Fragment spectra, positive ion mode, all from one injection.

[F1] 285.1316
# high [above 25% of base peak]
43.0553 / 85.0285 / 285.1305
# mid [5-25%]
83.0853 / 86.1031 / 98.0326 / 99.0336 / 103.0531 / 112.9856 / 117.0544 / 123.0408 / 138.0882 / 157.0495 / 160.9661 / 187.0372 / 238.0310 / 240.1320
Fragments with one fitting formula: 117.0544 C5H9O3+, 85.0285 C4H5O2+, 83.0853 C6H11+, 43.0553 C3H7+. No formula scored well. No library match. Elutes at 3.0 min.

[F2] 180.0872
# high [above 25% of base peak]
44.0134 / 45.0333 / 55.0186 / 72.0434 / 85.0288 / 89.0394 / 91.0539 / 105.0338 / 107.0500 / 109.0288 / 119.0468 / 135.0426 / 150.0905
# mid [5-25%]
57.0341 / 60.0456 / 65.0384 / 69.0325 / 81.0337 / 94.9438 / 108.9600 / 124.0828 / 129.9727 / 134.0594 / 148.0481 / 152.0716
Likely formula C6H13NO5 ([M+H]+, ion C6H14NO5+). Some main peaks are unassigned, so the spectrum may be mixed. Elutes at 3.1 min.

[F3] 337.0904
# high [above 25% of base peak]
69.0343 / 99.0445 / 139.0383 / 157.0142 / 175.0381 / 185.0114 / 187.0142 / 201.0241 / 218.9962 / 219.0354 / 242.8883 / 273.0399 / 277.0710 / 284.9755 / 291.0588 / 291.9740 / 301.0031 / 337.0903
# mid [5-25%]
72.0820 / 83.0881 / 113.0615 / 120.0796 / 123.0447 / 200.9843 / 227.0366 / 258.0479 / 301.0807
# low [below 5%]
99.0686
Fragments with one fitting formula: 123.0447 C7H7O2+, 99.0445 C5H7O2+, 69.0343 C4H5O+. No formula scored well. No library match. Elutes at 2.5 min.

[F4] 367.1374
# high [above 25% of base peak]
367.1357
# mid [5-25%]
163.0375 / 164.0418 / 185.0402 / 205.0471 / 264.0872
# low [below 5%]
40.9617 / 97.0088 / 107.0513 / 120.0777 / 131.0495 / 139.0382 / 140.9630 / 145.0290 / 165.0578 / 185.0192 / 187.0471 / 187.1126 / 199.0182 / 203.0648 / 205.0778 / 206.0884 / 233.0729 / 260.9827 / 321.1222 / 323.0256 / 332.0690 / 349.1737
No formula scored well. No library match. Elutes at 2.9 min.

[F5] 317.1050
# high [above 25% of base peak]
123.0442 [C7H7O2+] / 165.0548 [C9H9O3+]
# mid [5-25%]
147.0446 [C9H7O2+] / 155.0687 / 166.0569 / 185.0411 / 195.0646 [C10H11O4+] / 203.0531 / 207.0637
# low [below 5%]
189.0558 [C11H9O3+]
Likely formula C17H16O6 ([M+H]+, ion C17H17O6+). Elutes at 3.2 min.

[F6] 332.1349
# high [above 25% of base peak]
85.0282 [C4H5O2+] / 107.0496 [C7H7O+] / 127.0391 [C6H7O3+]
# mid [5-25%]
43.0195 / 53.0384 [C4H5+] / 61.0297 / 69.0343 [C4H5O+] / 71.0500 [C4H7O+] / 87.0442 [C4H7O2+] / 91.0386 [C3H7O3+] / 97.0290 [C5H5O2+] / 102.1378 / 111.0762 / 115.0401 [C5H7O3+] / 128.0421 / 133.0668 / 145.0499 [C6H9O4+] / 153.0532 / 163.0601 [C6H11O5+] / 164.8729 / 170.0255 / 173.0695 / 176.9942 / 181.0491 [C9H9O4+] / 212.9257 / 225.0937 / 259.0273 / 287.1071
Likely formula C14H18O8 ([M+NH4]+, ion C14H22NO8+). Elutes at 2.5 min.
Possible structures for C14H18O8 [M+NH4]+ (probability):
  COC(=O)c1ccc(OC2OC(CO)C(O)C(O)C2O)cc1: 0.15
  COC(=O)c1ccccc1OC1OC(CO)C(O)C(O)C1O: 0.12
  CC(=O)Oc1cccc(OC2OC(CO)C(O)C(O)C2O)c1: 0.04
  Mandelic acid O-Glucopyranoside, O=C(O)C(OC1OC(CO)C(O)C(O)C1O)c1ccccc1: 0.03
  O=C(O)Cc1ccc(OC2OC(CO)C(O)C(O)C2O)cc1: 0.03
  something else: 0.63

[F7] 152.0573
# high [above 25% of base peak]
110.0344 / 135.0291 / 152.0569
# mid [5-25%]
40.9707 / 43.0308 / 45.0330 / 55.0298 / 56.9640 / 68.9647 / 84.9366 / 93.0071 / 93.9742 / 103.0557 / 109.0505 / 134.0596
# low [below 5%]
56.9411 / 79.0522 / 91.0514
Ion formula C5H6N5O+; adduct and structure open. A better scan would help confirm this. Elutes at 1.9 min.

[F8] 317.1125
# high [above 25% of base peak]
123.0434 [C7H7O2+] / 155.0678 [C6H12NaO3+] / 165.0544 [C9H9O3+] / 203.0525
# mid [5-25%]
147.0432 / 166.0601 / 185.0422 [C6H10NaO5+] / 207.0638 [C9H12NaO4+]
Ion formula probably C14H18N2NaO5+. Elutes at 3.1 min.

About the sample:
Preparation in this study: Apple peel and flesh extracted together with methanol; reverse-phase C18 LC, Agilent 6545 Q-TOF, positive ESI, iterative data-dependent MS/MS at 20 and 40 eV collision energy.
Study design: Pooled quality control sample made from 199 apple fruit samples was analysed by data-dependent iterative MS/MS to support metabolite annotation. Runs differ only in collision energy (20 eV or 40 eV) with five injections each.
Run type: pooled QC
Method: positive ESI, C18, iterative data-dependent MS/MS, collision energy 20 eV
Project: Apple Fruit Methanolic Extraction of Metabolites - Data Dependent LC-MSMS
